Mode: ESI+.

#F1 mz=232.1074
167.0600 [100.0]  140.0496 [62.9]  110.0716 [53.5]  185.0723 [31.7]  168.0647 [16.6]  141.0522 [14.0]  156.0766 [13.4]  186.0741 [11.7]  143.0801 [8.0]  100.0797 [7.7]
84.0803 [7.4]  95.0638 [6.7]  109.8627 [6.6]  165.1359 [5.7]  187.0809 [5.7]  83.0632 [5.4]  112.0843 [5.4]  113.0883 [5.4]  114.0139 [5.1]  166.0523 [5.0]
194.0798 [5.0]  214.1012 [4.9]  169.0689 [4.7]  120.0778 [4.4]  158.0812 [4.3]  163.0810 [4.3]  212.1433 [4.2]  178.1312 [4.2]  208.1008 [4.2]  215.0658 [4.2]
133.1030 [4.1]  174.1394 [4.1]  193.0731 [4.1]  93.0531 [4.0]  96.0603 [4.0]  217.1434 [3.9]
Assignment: Formula candidates: C12H14N3O2+ (61% of fragment height). If right, neutral C12H13N3O2, [M+H]+. Under C12H14N3O2+: assigned ions: 185.0723 C11H9N2O+, 167.0600 C11H7N2+, 156.0766 C6H10N3O2+, 143.0801 C6H11N2O2+, 140.0496 C10H6N+, 133.1030 C10H13+, 110.0716 C5H8N3+, 84.0803 C5H10N+. Retention time: 4.6 min.

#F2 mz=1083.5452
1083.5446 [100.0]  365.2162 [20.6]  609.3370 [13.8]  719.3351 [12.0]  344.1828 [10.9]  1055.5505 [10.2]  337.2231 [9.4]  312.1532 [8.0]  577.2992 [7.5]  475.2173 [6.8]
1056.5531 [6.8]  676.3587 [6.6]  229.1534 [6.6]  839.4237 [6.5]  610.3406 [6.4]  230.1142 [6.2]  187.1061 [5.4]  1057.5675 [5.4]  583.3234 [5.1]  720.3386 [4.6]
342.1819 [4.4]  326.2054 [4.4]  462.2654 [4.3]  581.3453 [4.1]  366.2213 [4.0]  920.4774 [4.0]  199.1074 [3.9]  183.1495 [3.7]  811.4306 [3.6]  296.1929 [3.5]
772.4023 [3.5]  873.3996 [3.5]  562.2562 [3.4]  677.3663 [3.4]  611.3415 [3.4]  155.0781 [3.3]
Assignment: Ion formula probably C55H75N10O13+. Retention time: 4.7 min.
Peak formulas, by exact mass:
  m/z 183.1495 C10H19N2O+
  m/z 1056.5531 C54H74N9O13+ loss of HCN
  m/z 1083.5446 C55H75N10O13+ precursor

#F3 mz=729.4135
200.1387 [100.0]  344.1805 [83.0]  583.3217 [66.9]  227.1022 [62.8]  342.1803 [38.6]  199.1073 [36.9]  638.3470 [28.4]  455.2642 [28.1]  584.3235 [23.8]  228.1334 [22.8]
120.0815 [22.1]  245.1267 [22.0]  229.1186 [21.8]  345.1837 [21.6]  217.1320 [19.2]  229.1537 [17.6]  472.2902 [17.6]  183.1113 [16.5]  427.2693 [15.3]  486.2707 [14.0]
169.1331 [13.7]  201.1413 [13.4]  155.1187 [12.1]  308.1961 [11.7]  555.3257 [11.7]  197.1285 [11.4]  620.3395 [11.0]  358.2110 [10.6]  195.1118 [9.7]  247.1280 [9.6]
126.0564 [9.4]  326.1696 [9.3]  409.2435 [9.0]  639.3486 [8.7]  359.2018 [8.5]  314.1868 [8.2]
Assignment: Neutral losses: C3H9NO2 to 638.3470. Retention time: 4.5 min.

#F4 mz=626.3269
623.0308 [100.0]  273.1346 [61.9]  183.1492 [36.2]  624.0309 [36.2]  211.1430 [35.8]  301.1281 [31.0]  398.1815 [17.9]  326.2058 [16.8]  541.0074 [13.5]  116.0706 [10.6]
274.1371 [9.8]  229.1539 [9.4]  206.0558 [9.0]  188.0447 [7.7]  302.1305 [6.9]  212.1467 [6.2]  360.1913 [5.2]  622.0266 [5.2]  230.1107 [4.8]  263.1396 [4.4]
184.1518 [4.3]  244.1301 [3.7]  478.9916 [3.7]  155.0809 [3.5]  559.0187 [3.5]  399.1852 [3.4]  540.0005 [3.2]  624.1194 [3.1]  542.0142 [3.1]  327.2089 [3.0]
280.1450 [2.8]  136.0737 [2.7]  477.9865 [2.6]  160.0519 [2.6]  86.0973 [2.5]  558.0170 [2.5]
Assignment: Ion C31H44N7O7+, likely [M+H]+ of C31H43N7O7; structure open. Retention time: 4.7 min.
Peak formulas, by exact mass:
  m/z 116.0706 C5H10NO2+
  m/z 183.1492 C10H19N2O+
  m/z 188.0447 C9H6N3O2+
  m/z 206.0558 C9H8N3O3+
  m/z 211.1430 C11H19N2O2+
  m/z 229.1539 C11H21N2O3+
  m/z 263.1396 C14H19N2O3+

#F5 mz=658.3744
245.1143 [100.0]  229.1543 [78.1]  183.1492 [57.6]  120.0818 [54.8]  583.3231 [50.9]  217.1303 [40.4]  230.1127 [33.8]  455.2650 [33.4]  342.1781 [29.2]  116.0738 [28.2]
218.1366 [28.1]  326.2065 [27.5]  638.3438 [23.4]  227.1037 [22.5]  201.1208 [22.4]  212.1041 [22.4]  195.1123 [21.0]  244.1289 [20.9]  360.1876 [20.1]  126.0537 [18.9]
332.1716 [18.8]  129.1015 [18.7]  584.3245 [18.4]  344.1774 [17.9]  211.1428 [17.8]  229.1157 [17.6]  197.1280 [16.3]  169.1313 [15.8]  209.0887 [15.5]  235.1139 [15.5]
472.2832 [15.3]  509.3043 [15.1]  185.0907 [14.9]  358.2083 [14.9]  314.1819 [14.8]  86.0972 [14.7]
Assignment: By mass alone: 86.0972 C5H12N+. Retention time: 4.5 min.

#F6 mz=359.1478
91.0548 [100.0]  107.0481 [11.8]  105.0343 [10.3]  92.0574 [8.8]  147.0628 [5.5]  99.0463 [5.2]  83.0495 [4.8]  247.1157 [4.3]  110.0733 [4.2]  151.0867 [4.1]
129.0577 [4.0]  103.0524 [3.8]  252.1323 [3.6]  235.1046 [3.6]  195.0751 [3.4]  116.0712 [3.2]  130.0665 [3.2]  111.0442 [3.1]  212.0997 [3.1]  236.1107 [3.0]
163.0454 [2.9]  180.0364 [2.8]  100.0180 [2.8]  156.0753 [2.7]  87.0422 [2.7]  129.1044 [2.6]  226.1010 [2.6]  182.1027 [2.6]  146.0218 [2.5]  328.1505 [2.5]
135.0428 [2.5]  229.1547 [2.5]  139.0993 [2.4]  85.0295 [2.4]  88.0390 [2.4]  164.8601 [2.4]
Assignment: Ion formula probably C20H23O6+. Retention time: 4.7 min.
Peak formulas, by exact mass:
  m/z 83.0495 C5H7O+
  m/z 91.0548 C7H7+
  m/z 105.0343 C7H5O+
  m/z 107.0481 C7H7O+
Ranked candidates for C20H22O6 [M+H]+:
  OCC1OC(c2ccccc2)OC2C(CO)OC(c3ccccc3)OC12 (20%)
  OCC(O)C1OC(c2ccccc2)OC2COC(c3ccccc3)OC21 (15%)
  OC1COC(c2ccccc2)OC1C1OC(c2ccccc2)OCC1O (13%)
  OCC1OC(c2ccccc2)OC1C1OC(c2ccccc2)OC1CO (3%)
  not listed (49%)

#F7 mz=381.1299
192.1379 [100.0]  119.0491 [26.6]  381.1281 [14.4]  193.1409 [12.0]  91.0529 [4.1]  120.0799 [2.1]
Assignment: The ion is C20H22NaO6+. This ion alone may not settle the call. Much of the strong signal is not assigned to this ion. Retention time: 4.8 min.

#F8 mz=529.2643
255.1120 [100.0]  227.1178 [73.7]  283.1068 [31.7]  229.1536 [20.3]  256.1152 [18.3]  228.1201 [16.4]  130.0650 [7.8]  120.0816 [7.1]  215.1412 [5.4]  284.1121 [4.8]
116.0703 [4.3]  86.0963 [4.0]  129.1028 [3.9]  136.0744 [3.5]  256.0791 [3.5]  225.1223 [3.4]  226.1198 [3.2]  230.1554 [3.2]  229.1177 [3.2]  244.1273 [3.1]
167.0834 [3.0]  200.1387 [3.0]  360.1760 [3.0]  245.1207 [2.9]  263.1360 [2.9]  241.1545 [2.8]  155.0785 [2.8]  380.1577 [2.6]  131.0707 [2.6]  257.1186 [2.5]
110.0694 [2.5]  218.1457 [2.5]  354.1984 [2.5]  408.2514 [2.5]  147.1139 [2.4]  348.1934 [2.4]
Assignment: Ion formula probably C27H37N4O7+. This ion alone may not settle the call. Retention time: 4.5 min.
Peak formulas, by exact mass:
  m/z 116.0703 C5H10NO2+
  m/z 120.0816 C8H10N+
  m/z 130.0650 C9H8N+
  m/z 227.1178 C14H15N2O+
  m/z 229.1536 C11H21N2O3+

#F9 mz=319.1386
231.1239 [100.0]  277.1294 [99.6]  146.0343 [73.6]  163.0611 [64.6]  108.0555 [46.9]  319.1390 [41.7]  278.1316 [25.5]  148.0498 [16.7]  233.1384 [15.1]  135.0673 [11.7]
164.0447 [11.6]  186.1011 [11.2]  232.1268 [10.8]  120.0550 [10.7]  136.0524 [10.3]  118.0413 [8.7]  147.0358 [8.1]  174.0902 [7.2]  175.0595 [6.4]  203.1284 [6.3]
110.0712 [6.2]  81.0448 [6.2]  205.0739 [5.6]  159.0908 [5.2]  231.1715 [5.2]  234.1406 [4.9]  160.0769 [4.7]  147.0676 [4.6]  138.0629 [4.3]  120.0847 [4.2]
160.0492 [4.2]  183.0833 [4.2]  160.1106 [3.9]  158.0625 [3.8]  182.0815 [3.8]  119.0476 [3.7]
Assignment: Ion C15H19N4O4+, likely [M+H]+ of C15H18N4O4; structure open. Retention time: 4.4 min.
Peak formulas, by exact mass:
  m/z 81.0448 C4H5N2+
  m/z 108.0555 C5H6N3+
  m/z 110.0712 C5H8N3+
  m/z 120.0550 C6H6N3+
  m/z 135.0673 C6H7N4+
  m/z 146.0343 C7H4N3O+
  m/z 147.0676 C7H7N4+
  m/z 148.0498 C7H6N3O+
  m/z 159.0908 C10H11N2+
  m/z 160.0492 C8H6N3O+
  m/z 160.0769 C10H10NO+
  m/z 163.0611 C7H7N4O+
  m/z 164.0447 C7H6N3O2+
  m/z 186.1011 C11H12N3+
  m/z 231.1239 C12H15N4O+ loss of C3H4O3
  m/z 233.1384 C12H17N4O+ loss of C3H2O3
  m/z 277.1294 C13H17N4O3+ loss of C2H2O
  m/z 319.1390 C15H19N4O4+ precursor

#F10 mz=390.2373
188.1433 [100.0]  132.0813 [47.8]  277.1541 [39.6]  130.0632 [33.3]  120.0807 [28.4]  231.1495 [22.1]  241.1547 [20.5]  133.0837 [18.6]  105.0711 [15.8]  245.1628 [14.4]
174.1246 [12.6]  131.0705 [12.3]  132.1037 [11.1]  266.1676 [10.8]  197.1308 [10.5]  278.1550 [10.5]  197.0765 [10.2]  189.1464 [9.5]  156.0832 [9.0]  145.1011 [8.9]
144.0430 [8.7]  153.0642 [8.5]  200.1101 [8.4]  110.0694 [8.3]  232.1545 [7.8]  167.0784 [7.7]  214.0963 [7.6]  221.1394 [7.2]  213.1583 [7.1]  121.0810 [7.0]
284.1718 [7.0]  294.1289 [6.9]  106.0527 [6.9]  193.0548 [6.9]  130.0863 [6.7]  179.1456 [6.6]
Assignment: Ion formula probably C21H32N3O4+. This scan alone may not settle the call. Retention time: 4.5 min.
Peak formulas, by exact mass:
  m/z 105.0711 C8H9+
  m/z 120.0807 C8H10N+
  m/z 130.0863 C6H12NO2+
  m/z 131.0705 C6H11O3+
  m/z 132.0813 C9H10N+
  m/z 132.1037 C6H14NO2+
  m/z 144.0430 C9H6NO+
  m/z 145.1011 C11H13+
  m/z 153.0642 C7H9N2O2+
  m/z 174.1246 C7H16N3O2+
  m/z 188.1433 C13H18N+
  m/z 213.1583 C11H21N2O2+
  m/z 214.0963 C12H12N3O+
  m/z 231.1495 C14H19N2O+
  m/z 241.1547 C12H21N2O3+
  m/z 277.1541 C15H21N2O3+

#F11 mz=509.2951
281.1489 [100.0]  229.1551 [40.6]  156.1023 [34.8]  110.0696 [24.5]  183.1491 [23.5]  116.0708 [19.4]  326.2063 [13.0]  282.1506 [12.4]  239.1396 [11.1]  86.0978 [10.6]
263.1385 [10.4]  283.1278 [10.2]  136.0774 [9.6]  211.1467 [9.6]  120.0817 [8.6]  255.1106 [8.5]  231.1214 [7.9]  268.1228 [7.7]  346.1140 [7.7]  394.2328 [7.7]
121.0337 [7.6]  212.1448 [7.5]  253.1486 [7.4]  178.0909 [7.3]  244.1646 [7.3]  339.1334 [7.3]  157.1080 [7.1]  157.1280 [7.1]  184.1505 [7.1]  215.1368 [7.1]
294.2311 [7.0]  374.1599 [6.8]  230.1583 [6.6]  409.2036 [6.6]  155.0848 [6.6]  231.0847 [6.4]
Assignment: Ion C25H41N4O7+, likely [M+H]+ of C25H40N4O7; structure open. Likely class: Polypeptides. This scan alone may not settle the call. Retention time: 4.6 min.
Peak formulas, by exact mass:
  m/z 86.0978 C5H12N+
  m/z 110.0696 C5H8N3+
  m/z 116.0708 C5H10NO2+
  m/z 120.0817 C8H10N+
  m/z 136.0774 C8H10NO+
  m/z 155.0848 C12H11+
  m/z 156.1023 C8H14NO2+
  m/z 183.1491 C10H19N2O+
  m/z 212.1448 C15H18N+
  m/z 215.1368 C10H19N2O3+
  m/z 229.1551 C11H21N2O3+
  m/z 231.0847 C10H15O6+
  m/z 231.1214 C11H19O5+
  m/z 239.1396 C12H19N2O3+
  m/z 244.1646 C11H22N3O3+
  m/z 253.1486 C8H21N4O5+
  m/z 263.1385 C14H19N2O3+
  m/z 326.2063 C16H28N3O4+
  m/z 339.1334 C14H19N4O6+
  m/z 394.2328 C20H32N3O5+
  m/z 409.2036 C19H29N4O6+

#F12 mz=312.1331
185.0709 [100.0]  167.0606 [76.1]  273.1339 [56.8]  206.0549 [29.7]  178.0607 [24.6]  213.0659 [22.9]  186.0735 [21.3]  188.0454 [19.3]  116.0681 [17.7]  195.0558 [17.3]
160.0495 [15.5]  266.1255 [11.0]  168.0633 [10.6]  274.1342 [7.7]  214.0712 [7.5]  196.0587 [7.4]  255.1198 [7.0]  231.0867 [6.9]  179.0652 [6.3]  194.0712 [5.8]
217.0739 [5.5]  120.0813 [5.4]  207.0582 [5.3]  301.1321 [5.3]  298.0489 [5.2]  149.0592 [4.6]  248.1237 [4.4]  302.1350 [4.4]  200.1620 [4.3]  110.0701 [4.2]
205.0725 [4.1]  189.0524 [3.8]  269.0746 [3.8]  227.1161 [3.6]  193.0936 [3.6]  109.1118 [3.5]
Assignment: Likely CC(C)C(NC(=O)c1cc2c(cn1)[nH]c1ccccc12)C(=O)O (C17H17N3O3, [M+H]+). Retention time: 4.7 min.
Peak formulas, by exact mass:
  m/z 110.0701 C5H8N3+
  m/z 120.0813 C8H10N+
  m/z 149.0592 C9H9O2+
  m/z 160.0495 C8H6N3O+
  m/z 167.0606 C11H7N2+ from *c1cc2c(cn1)[nH]c1ccccc12
  m/z 178.0607 C8H8N3O2+
  m/z 185.0709 C11H9N2O+
  m/z 188.0454 C9H6N3O2+
  m/z 194.0712 C12H8N3+
  m/z 195.0558 C12H7N2O+ from *C(=O)c1cc2c(cn1)[nH]c1ccccc12
  m/z 206.0549 C9H8N3O3+
  m/z 213.0659 C12H9N2O2+ loss of C5H9NO
Ranked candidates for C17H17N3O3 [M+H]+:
  CC(C)C(NC(=O)c1cc2c(cn1)[nH]c1ccccc12)C(=O)O (70%)
  not listed (30%)

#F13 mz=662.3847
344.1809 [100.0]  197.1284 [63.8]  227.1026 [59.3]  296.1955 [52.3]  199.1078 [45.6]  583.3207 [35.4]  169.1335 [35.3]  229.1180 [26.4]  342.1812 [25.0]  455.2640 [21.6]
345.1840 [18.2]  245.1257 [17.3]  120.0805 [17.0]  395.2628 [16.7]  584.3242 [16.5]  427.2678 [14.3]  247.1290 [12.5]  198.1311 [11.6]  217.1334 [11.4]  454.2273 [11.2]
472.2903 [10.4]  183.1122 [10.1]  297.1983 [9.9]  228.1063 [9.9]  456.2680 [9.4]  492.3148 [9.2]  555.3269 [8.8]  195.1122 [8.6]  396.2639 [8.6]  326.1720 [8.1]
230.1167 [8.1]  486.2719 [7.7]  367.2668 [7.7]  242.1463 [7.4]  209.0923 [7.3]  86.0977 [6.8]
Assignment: By mass alone: 86.0977 C5H12N+. Retention time: 4.4 min.

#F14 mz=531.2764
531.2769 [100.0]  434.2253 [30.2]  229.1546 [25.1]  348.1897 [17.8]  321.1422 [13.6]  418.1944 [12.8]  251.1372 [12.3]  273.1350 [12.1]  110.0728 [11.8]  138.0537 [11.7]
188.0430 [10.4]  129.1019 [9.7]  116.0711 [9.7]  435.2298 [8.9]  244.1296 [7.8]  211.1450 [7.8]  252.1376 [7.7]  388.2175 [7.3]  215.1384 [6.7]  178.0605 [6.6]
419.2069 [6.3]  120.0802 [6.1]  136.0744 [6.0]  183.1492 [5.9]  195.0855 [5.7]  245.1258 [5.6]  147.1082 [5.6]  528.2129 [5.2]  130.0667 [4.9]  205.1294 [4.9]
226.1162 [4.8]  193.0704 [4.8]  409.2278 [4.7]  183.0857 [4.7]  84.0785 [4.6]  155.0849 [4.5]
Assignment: Ion C25H40N4NaO7+, likely [M+Na]+ of C25H40N4O7; structure open. This scan alone may not settle the call. Retention time: 4.6 min.
Peak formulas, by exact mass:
  m/z 116.0711 C5H10NO2+
  m/z 129.1019 C6H13N2O+
  m/z 130.0667 C9H8N+
  m/z 183.1492 C10H19N2O+
  m/z 188.0430 C7H7N3NaO2+
  m/z 531.2769 C25H40N4NaO7+ precursor

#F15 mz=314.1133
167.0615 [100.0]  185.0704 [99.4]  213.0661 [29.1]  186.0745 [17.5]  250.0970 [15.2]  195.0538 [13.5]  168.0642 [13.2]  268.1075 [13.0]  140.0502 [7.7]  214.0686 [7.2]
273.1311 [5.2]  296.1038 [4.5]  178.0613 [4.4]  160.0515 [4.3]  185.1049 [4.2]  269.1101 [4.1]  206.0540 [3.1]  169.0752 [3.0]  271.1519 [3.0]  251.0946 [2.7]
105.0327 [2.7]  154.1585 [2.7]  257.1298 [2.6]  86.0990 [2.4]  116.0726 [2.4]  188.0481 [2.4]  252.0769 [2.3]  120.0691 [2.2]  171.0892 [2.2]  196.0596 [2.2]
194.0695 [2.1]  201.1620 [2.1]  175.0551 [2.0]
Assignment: Tentatively CC(O)C(NC(=O)c1cc2c(cn1)[nH]c1ccccc12)C(=O)O (C16H15N3O4, [M+H]+). Retention time: 4.6 min.
Peak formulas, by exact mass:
  m/z 140.0502 C10H6N+
  m/z 160.0515 C8H6N3O+
  m/z 167.0615 C11H7N2+
  m/z 178.0613 C8H8N3O2+
  m/z 185.0704 C11H9N2O+
  m/z 195.0538 C12H7N2O+
  m/z 213.0661 C12H9N2O2+
  m/z 250.0970 C15H12N3O+ loss of CH2O2 + H2O
  m/z 268.1075 C15H14N3O2+ loss of CH2O2
  m/z 296.1038 C16H14N3O3+ loss of H2O
Ranked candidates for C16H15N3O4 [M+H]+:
  CC(O)C(NC(=O)c1cc2c(cn1)[nH]c1ccccc12)C(=O)O (60%)
  CC(O)C(NC(=O)c1nccc2c1[nH]c1ccccc12)C(=O)O (in silico) (4%)
  not listed (36%)

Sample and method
Source given for the study: environmental samples
Mass spectrometer: maXis
Preparation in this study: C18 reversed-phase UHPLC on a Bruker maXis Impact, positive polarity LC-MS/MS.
Material: bacterial isolate
Setting: cave
Dataset: Cave Bacteria Metabolic Profiling
